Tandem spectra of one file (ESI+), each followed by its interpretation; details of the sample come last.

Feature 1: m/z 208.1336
52.0322:1 52.0345:1 100.0251:1 120.0810:2[C8H10N+ loss of C4H8O2] 123.0914:1 124.0754:1[C7H10NO+ loss of C5H8O] 127.0955:1 138.1272:1[C9H16N+ loss of C3H2O2] 148.0756:1[C9H10NO+ loss of C3H8O] 148.1113:1 149.0593:1[C9H9O2+ loss of C3H9N] 162.0909:2[C10H12NO+ loss of C2H6O] 164.1061:2 165.1148:1[C10H15NO+•] 184.9077:2 190.0860:3 190.1223:5[C12H16NO+ loss of H2O] 191.1176:1 208.1328:100[C12H18NO2+ precursor]
Call: Best ion formula, uncertain: C12H18NO2+. Confidence 0.81. RT = 55 s

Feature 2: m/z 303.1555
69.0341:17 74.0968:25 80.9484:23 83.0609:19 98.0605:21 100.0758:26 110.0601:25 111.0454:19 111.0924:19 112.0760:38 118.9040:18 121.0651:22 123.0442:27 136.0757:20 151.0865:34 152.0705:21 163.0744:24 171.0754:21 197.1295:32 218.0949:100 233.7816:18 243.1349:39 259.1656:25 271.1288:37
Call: Neutral losses: CO2 to 259.1656, C2H4O2 to 243.1349, C8H13NO5 to 100.0758. By mass alone: 136.0757 C8H10NO+, 123.0442 C7H7O2+, 121.0651 C8H9O+, 112.0760 C6H10NO+, 111.0924 C6H11N2+, 110.0601 C6H8NO+, 100.0758 C5H10NO+, 98.0605 C5H8NO+, 83.0609 C4H7N2+, 74.0968 C4H12N+, 69.0341 C4H5O+. Ranked ion formulas (unconfirmed): C13H23N2O6+ (score 0.11, explains 73%). RT = 55 s

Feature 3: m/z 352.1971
73.0701:21 74.0606:49[C3H8NO+] 74.0971:77[C4H12N+] 80.9481:41 85.0288:44[C4H5O2+] 85.0653:22[C5H9O+] 88.0760:69[C4H10NO+] 98.0604:56[C5H8NO+] 101.0601:52[C5H9O2+] 111.0440:32[C6H7O2+] 112.0761:33[C6H10NO+] 116.0709:29[C5H10NO2+] 118.0863:59[C5H12NO2+] 126.0914:27[C7H12NO+] 164.9210:33 174.1126:100[C8H16NO3+] 290.1505:23 320.1657:21 334.0997:37
Call: C15H30NO8+; most likely C15H29NO8 as [M+H]+. No structure assigned. This scan alone may not settle the call. Confidence 0.89. RT = 53 s

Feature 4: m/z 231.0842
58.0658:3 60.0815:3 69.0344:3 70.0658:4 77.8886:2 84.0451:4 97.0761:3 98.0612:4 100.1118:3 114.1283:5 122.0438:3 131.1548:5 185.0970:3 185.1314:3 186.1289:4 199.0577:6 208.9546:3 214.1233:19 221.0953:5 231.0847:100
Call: Neutral losses: CH4O to 199.0577. By mass alone: 97.0761 C5H9N2+, 84.0451 C4H6NO+, 70.0658 C4H8N+, 60.0815 C3H10N+, 58.0658 C3H8N+. RT = 50 s

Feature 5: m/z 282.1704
54.0533:1 64.0164:6 74.0970:1[C4H12N+] 82.0662:1[C5H8N+] 83.9761:1 136.0616:2[C4H10NO4+] 150.0563:1[C8H8NO2+] 152.0698:1 164.9208:2 194.1176:1[C11H16NO2+ loss of C4H8O2] 220.9728:2 220.9936:3 264.0908:2 264.1282:1 264.1606:3[C15H22NO3+ loss of H2O] 282.1699:100[C15H24NO4+ precursor]
Call: C15H24NO4+; most likely C15H23NO4 as [M+H]+. No structure assigned. Confidence 0.78. RT = 51 s.
Possible structures for C15H23NO4 [M+H]+ (probability): 0.29 ethyl 4-[bis(2-hydroxypropyl)amino]benzoate, CCOC(=O)c1ccc(N(CC(C)O)CC(C)O)cc1; 0.03 11-azaartemisinin, CC1CCC2C(C)C(O)=NC3OC4(C)CCC1C32OO4; 0.68 something else

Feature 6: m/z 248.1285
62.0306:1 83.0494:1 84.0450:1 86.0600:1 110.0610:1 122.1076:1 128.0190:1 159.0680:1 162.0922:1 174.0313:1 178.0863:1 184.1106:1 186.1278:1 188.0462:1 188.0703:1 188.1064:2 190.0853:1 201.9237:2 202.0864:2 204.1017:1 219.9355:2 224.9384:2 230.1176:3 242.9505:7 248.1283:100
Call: Best ion formula, uncertain: C14H18NO3+. This scan alone may not settle the call. RT = 51 s

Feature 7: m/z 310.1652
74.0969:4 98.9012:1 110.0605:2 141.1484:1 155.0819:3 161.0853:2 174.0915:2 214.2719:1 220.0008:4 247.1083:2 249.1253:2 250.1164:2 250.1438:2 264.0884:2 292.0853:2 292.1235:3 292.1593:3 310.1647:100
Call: Best ion formula, uncertain: C16H24NO5+. This scan alone may not settle the call. RT = 54 s

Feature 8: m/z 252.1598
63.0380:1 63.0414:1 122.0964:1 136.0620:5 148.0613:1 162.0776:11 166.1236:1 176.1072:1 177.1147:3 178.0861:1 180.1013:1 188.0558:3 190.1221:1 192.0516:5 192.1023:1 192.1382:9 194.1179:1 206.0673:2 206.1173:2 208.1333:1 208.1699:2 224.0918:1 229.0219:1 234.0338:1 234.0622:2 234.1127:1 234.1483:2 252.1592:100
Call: Best ion formula, uncertain: C14H22NO3+. This scan alone may not settle the call. RT = 51 s

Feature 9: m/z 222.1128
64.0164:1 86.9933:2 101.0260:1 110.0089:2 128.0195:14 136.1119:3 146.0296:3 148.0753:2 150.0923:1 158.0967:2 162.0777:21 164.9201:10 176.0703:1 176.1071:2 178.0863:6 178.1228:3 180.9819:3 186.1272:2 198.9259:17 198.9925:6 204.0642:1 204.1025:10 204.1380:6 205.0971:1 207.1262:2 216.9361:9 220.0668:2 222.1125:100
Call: Best ion formula, uncertain: C12H16NO3+. This spectrum alone may not be enough to confirm it. RT = 51 s

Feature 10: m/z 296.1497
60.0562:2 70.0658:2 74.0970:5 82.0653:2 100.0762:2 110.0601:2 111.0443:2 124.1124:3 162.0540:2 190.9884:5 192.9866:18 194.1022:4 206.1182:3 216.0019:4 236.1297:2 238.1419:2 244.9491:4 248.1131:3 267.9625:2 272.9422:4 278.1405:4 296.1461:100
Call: Neutral losses: H2O to 278.1405, C2H4O2 to 236.1297. By mass alone: 124.1124 C8H14N+, 111.0443 C6H7O2+, 110.0601 C6H8NO+, 100.0762 C5H10NO+, 82.0653 C5H8N+, 74.0970 C4H12N+, 70.0658 C4H8N+. RT = 52 s

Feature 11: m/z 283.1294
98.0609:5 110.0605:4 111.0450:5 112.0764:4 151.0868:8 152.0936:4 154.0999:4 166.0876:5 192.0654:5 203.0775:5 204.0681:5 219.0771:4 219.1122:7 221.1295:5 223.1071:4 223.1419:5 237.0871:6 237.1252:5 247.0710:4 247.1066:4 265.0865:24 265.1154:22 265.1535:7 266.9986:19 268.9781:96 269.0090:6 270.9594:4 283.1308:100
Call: Best ion formula, uncertain: C13H19N2O5+. This ion alone may not settle the call. RT = 55 s

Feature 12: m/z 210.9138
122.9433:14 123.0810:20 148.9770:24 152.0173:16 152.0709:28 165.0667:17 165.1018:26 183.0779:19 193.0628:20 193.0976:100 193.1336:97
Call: No confident match or formula. RT = 52 s

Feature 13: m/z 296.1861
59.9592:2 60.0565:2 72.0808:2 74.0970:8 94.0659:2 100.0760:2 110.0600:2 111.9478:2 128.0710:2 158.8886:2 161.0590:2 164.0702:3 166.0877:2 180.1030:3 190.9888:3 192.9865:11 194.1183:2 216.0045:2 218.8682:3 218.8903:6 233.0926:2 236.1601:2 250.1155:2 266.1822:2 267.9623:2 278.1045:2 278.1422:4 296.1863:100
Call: By mass alone: 128.0710 C6H10NO2+, 110.0600 C6H8NO+, 100.0760 C5H10NO+, 94.0659 C6H8N+, 74.0970 C4H12N+, 72.0808 C4H10N+. RT = 53 s

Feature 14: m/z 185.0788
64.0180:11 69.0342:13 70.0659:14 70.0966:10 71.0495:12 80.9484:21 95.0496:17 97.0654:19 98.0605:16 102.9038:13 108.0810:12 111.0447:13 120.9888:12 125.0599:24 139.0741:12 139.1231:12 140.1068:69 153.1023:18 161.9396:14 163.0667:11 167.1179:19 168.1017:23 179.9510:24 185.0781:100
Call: Neutral losses: CH2O2 to 139.0741. By mass alone: 111.0447 C6H7O2+, 108.0810 C7H10N+, 71.0495 C4H7O+, 64.0180 C4H2N+. RT = 55 s

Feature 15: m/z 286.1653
60.0563:4 74.0971:7[C4H12N+] 128.0707:8[C6H10NO2+] 171.9114:4 226.1066:5 226.1152:4 226.1436:100[C12H20NO3+ loss of C2H4O2] 268.1187:4 269.9774:6 286.1666:56[C14H24NO5+ precursor]
Call: Best ion formula, uncertain: C14H24NO5+. This ion alone may not settle the call. Confidence 0.88. RT = 54 s

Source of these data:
Source given for the study: environmental samples
Instrument: Q Exactive HF
Preparation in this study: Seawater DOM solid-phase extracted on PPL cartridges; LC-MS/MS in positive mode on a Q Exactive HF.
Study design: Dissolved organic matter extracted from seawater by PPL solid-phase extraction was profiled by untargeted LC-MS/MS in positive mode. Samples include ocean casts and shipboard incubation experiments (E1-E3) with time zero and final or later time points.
Setting: incubation experiment E2
Extract: PPL solid-phase extraction
Method: LC-MS/MS positive mode, Q Exactive HF
Material: seawater dissolved organic matter
Data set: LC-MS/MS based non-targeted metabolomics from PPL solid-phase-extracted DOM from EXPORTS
Tags: DOM, LC-MS/MS
Repository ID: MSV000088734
